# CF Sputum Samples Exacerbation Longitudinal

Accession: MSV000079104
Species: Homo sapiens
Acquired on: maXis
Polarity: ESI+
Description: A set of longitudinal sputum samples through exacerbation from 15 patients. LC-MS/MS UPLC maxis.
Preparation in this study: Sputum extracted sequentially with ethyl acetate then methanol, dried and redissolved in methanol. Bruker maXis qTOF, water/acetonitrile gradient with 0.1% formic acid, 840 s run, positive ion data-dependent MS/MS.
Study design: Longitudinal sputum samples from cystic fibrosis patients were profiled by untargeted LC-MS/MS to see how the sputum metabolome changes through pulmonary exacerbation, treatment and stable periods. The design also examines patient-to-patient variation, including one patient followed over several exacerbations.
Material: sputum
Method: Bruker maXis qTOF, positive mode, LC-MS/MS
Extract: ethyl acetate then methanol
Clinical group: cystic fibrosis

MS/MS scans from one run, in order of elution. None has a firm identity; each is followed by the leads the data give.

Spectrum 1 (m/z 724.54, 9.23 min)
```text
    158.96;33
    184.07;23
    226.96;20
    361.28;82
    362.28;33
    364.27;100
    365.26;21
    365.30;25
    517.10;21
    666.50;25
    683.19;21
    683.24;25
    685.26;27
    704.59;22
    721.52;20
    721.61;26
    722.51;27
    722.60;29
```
Composition C41H75NO7P+; not identified further. This scan alone may not settle the call.

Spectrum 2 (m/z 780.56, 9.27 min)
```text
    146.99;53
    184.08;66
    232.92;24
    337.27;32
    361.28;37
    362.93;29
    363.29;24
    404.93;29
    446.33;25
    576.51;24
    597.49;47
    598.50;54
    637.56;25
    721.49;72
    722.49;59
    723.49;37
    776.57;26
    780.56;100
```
Ion formula probably C42H80NNaO8P+. This ion alone may not settle the call.

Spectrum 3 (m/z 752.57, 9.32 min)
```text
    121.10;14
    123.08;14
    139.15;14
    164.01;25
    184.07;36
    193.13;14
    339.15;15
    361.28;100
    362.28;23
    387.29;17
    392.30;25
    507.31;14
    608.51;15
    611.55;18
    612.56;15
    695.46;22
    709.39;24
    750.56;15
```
Ion formula probably C43H79NO7P+. This scan alone may not settle the call.

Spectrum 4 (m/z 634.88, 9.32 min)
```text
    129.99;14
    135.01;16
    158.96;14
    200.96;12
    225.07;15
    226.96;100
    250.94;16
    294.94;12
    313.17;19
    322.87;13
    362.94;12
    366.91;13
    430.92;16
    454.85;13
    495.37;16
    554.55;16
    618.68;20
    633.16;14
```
Reads as inorganic or metal-containing ion. (p = 0.65)

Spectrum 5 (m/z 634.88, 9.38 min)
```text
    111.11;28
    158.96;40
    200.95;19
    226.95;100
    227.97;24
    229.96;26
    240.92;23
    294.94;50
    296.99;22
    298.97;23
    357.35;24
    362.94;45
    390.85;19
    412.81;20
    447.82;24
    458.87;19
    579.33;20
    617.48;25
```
Reads as inorganic or metal-containing ion. (p = 0.65)

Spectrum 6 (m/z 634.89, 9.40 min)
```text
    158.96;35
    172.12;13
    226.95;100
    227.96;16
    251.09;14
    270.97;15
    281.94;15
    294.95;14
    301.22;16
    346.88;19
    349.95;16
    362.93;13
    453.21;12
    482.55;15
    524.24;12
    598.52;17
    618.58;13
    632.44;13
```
Reads as inorganic or metal-containing ion. (p = 0.65)

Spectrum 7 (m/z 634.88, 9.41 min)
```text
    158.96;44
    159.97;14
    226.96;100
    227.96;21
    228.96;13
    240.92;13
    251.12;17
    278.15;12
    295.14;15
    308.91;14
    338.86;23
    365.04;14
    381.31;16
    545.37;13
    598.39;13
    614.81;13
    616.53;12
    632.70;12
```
Reads as inorganic or metal-containing ion. This scan alone may not settle the call. (p = 0.78)

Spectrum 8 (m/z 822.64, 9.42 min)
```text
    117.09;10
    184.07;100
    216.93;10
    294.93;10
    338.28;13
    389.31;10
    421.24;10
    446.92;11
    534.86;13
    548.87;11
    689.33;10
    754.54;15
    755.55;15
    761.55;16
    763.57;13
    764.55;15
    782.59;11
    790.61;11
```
A weak lead: PC O-40:5, C48H88NO7P, [M+H]+.

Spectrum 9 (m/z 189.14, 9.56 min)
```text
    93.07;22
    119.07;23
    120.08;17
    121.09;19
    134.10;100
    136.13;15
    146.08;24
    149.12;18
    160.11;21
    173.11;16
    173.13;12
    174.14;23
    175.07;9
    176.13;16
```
Composition C12H17N2+; not identified further. This scan alone may not settle the call.

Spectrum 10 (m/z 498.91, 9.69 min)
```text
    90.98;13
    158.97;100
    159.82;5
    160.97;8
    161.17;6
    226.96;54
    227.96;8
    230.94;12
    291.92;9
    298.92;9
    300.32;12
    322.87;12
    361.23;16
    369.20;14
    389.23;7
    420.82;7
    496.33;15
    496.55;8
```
Reads as inorganic or metal-containing ion. (p = 0.65)

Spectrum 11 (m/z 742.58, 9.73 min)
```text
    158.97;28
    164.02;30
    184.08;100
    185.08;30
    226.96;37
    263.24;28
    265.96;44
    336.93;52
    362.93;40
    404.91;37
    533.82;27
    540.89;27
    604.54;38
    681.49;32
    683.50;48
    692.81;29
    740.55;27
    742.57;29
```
Ion formula probably C42H81NO7P+. This scan alone may not settle the call.

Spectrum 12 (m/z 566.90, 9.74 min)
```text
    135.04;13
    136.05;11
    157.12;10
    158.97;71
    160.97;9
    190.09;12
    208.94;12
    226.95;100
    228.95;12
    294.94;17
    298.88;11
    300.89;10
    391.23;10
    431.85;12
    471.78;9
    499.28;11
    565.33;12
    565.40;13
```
Reads as inorganic or metal-containing ion. (p = 0.65)

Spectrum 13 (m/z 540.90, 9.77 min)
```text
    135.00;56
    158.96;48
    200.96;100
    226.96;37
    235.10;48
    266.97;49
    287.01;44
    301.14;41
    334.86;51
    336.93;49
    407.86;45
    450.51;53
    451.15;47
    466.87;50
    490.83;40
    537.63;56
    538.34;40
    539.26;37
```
Reads as inorganic or metal-containing ion. (p = 0.65)

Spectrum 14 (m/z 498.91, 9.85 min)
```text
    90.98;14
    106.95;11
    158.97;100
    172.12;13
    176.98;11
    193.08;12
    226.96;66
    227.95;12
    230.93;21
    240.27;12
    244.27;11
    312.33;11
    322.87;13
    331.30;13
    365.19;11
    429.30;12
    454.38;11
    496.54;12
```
Reads as inorganic or metal-containing ion. This scan alone may not settle the call. (p = 0.62)

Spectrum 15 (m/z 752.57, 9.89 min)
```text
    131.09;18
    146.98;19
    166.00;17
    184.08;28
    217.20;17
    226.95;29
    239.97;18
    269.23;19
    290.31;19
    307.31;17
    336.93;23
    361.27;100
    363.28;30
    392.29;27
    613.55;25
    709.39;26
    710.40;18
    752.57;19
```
Ion formula probably C43H79NO7P+. This scan alone may not settle the call.

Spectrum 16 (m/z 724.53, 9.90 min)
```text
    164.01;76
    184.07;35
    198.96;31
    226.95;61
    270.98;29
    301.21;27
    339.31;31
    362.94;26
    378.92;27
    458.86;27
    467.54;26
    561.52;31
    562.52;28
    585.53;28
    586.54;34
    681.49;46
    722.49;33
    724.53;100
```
Ion formula probably C39H76NNaO7P+. This ion alone may not settle the call.

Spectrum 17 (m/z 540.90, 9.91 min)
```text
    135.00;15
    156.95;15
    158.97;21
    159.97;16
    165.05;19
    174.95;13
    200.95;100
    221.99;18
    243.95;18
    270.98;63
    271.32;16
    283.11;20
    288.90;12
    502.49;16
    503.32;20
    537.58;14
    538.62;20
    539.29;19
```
Reads as inorganic or metal-containing ion. (p = 0.65)

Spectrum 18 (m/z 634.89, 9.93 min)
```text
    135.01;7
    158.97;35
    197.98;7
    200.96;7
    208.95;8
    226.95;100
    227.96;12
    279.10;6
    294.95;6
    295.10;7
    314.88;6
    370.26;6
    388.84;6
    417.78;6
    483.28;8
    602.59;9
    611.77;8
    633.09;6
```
Reads as inorganic or metal-containing ion. (p = 0.65)

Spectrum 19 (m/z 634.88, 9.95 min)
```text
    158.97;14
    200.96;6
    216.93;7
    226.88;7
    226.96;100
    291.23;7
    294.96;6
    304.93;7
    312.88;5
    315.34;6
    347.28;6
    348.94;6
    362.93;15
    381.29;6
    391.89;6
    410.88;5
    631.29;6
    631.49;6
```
Reads as inorganic or metal-containing ion. (p = 0.65)

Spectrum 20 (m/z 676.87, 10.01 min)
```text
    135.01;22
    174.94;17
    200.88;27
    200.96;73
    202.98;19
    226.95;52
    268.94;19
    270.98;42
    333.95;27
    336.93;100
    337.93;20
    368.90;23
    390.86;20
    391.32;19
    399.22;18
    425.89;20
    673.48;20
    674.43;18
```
Reads as inorganic or metal-containing ion. (p = 0.65)

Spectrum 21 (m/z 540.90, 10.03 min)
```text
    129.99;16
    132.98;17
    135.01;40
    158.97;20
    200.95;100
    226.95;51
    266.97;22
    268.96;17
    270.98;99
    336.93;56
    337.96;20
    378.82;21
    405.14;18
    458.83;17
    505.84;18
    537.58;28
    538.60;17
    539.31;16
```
Reads as inorganic or metal-containing ion. (p = 0.65)

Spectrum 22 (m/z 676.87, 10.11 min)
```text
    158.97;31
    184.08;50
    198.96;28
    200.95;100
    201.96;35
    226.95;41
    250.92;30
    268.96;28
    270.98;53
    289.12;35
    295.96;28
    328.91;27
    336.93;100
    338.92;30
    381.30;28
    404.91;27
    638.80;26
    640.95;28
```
Reads as inorganic or metal-containing ion. (p = 0.65)

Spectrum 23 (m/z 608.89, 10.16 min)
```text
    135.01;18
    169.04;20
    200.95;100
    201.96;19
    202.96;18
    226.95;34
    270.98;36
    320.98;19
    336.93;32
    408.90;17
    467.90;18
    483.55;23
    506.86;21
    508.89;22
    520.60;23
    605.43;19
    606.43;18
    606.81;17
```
Reads as inorganic or metal-containing ion. (p = 0.65)

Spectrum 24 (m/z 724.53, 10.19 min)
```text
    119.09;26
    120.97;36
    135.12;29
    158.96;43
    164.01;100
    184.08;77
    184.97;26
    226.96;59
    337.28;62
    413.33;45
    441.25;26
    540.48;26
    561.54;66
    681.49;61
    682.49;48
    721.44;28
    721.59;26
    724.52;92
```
Ion formula probably C39H76NNaO7P+. This ion alone may not settle the call.

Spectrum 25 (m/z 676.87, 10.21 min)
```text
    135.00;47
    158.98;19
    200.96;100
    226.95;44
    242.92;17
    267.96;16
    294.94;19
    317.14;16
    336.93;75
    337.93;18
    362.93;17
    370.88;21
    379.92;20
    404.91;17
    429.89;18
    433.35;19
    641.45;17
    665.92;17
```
Reads as inorganic or metal-containing ion. (p = 0.65)
